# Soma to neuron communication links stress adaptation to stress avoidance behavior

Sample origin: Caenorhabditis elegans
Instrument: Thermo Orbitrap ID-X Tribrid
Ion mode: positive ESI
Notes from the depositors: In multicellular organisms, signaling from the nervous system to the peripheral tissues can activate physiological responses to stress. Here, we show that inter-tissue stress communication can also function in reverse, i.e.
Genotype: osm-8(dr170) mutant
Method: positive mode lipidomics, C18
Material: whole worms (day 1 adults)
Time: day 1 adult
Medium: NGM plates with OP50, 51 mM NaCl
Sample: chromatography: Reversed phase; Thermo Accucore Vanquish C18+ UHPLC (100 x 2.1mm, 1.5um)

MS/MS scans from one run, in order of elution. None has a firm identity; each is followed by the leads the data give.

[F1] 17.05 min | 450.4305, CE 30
strong (>30%): 368.3525 [C23H46NO2+]
medium (5-30%): 88.1120 [C5H14N+] 59.0603 311.2953
weak (<5%): 102.0916 [C5H12NO+] 60.0802 [C3H10N+] 401.4437 450.4312 [precursor]
Call: Tentative composition C29H56NO2+. (p = 0.74) The spectrum may be mixed.

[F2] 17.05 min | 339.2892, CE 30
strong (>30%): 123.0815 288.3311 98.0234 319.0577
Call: Ion formula C21H39O3+; adduct and structure open. A better scan would help confirm this. Some main peaks are unassigned, so the spectrum may be mixed. The spectrum may be mixed.

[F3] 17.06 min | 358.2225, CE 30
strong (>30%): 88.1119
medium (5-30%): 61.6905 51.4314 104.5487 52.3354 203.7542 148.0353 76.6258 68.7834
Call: Tentative composition C18H32NO6+. This ion alone may not settle the call. Some main peaks are unassigned, so the spectrum may be mixed. The spectrum may be mixed.

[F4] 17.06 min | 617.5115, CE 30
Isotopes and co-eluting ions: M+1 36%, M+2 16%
strong (>30%): 617.5098 [precursor]
medium (5-30%): 71.0855 [C5H11+] 88.1120 85.1012 [C6H13+] 95.0857 [C7H11+]
Call: Tentative composition C37H70NaO5+.

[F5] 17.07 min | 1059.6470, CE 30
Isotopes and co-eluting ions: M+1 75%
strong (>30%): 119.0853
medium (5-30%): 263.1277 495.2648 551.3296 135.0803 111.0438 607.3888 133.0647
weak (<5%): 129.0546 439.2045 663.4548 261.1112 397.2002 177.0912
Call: By mass alone: 135.0803 C9H11O+, 119.0853 C9H11+, 111.0438 C6H7O2+. No formula scored well. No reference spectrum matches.

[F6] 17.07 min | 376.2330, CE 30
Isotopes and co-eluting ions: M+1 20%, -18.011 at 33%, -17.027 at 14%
strong (>30%): 88.1120 [C5H14N+] 97.0647 [C6H9O+] 123.0807 [C8H11O+] 149.7096 63.1649
Call: Tentative composition C18H34NO7+. (p = 0.87)

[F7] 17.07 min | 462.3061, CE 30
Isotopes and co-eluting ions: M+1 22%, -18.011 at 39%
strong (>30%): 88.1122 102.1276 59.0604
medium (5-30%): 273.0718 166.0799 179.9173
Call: By mass alone: 102.1276 C6H16N+, 88.1122 C5H14N+, 59.0604 C2H7N2+. No formula scored well. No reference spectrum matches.

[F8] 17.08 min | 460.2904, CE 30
strong (>30%): 159.0648 [C7H11O4+] 88.1120 119.0855 [C9H11+] 383.3147 102.1277 59.0603
medium (5-30%): 135.0812 [C9H11O+] 109.0658 61.9537
Call: Tentative composition C23H42NO8+. This spectrum alone may not be enough to confirm it. (p = 0.72) The spectrum may be mixed.

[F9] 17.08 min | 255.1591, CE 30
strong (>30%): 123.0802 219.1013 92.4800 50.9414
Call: Tentative composition C14H23O4+. A better scan would help confirm this. Some main peaks are unassigned, so the spectrum may be mixed. The spectrum may be mixed.

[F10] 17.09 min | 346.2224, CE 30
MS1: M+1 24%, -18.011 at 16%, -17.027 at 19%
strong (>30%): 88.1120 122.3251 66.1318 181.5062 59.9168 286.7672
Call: Tentative composition C17H32NO6+. A better scan would help confirm this. Some main peaks are unassigned, so the spectrum may be mixed.

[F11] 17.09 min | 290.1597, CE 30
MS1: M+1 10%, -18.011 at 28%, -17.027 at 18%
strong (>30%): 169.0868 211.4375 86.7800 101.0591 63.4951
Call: Ion formula C13H24NO6+; adduct and structure open. A better scan would help confirm this.

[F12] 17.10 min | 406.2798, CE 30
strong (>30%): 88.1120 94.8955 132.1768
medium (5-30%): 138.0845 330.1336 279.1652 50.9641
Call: Tentative composition C20H40NO7+. A better scan would help confirm this. Some main peaks are unassigned, so the spectrum may be mixed. The spectrum may be mixed.

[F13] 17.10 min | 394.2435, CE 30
strong (>30%): 195.1230 [C8H19O5+] 88.1117 [C5H14N+] 139.0041 67.0427 128.8759 138.0751 [C4H12NO4+]
Call: Tentative composition C18H36NO8+. This ion alone may not settle the call. (p = 0.76) The spectrum may be mixed.

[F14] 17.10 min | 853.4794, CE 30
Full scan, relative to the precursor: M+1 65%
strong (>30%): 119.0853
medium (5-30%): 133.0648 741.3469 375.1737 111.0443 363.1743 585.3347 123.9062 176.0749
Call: By mass alone: 119.0853 C9H11+, 111.0443 C6H7O2+. No formula scored well. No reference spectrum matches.

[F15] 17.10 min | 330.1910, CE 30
strong (>30%): 88.1119 [C5H14N+] 57.3088 169.0874 [C12H11N+•]
Call: Tentative composition C16H28NO6+. (p = 0.85) The spectrum may be mixed.

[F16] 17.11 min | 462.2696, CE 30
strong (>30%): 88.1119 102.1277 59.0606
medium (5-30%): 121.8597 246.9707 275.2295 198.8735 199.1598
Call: By mass alone: 102.1277 C6H16N+, 88.1119 C5H14N+, 59.0606 C2H7N2+. No formula scored well. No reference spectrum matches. The spectrum may be mixed.

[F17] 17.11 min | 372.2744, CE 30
strong (>30%): 88.1120 [C5H14N+]
medium (5-30%): 59.0604 102.1276 [C6H16N+] 268.0511 111.0442 [C6H7O2+] 92.8849 129.0555
Call: Tentative composition C20H38NO5+. A better scan would help confirm this. (p = 0.83) The spectrum may be mixed.

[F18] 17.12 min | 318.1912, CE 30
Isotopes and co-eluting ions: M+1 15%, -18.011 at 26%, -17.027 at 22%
strong (>30%): 99.0441 [C5H7O2+] 97.0644 [C6H9O+] 80.7860 73.1604 86.7764
Call: Tentative composition C15H28NO6+. (p = 0.87)

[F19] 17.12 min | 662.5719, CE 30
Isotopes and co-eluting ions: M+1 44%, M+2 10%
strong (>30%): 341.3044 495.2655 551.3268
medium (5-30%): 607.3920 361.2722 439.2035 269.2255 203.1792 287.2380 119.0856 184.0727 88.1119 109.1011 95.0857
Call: Tentative composition C41H76NO5+.
